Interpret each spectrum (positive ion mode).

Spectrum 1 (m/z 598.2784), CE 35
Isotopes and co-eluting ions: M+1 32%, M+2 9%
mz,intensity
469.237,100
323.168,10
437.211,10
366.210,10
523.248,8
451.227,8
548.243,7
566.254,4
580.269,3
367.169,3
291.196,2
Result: Losses from the precursor: C5H7NO3 to 469.237. Formula candidates: C28H44N3O9S+, score 0.10. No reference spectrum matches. RT = 63.1 min

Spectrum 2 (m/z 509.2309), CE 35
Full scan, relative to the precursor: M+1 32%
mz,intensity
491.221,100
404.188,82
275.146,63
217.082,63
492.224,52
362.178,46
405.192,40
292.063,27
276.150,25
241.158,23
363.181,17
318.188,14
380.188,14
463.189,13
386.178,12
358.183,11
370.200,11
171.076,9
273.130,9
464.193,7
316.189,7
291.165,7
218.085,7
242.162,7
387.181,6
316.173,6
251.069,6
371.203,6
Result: Losses from the precursor: H2O to 491.221, C2H6O to 463.189, C5H7NO3 to 380.188. Formula candidates: C25H37N2O7S+, score 0.68. The first would be C25H36N2O7S as [M+H]+. Assuming C25H37N2O7S+: fragment formulas: 491.221 C25H35N2O6S+, 463.189 C23H31N2O6S+, 404.188 C22H30NO4S+, 387.181 C22H27O6+, 386.178 C22H28NO3S+, 380.188 C20H30NO4S+, 371.203 C23H31O2S+, 370.200 C22H28NO4+, 362.178 C20H28NO3S+, 358.183 C21H28NO2S+, 318.188 C19H28NOS+, 316.173 C19H26NOS+, 292.063 C14H14NO4S+, 275.146 C17H23OS+, 273.130 C17H21OS+, 251.069 C8H15N2O5S+, 241.158 C17H21O+, 217.082 C8H13N2O5+, 171.076 C7H11N2O3+. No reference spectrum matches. RT = 63.2 min

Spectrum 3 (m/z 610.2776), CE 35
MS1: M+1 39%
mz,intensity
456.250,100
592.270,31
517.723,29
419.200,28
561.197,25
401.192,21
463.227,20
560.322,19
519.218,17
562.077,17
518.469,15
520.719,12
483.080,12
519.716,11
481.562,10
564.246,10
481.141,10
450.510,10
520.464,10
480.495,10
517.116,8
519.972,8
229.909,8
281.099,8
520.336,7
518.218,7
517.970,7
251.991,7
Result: Formula candidates: C37H40NO7+, score 0.30. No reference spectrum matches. RT = 63.5 min

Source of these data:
Listed for the study as a whole: Petroselinum crispum, blank sample
Instrument: LTQ-FT (Thermo Fisher Scientific)
Sample: tissue: root; organism: Petroselinum crispum; cultivar: Paramount; treatment: cultivation shelf grown
Study: LC-MS analysis of parsley
Accession: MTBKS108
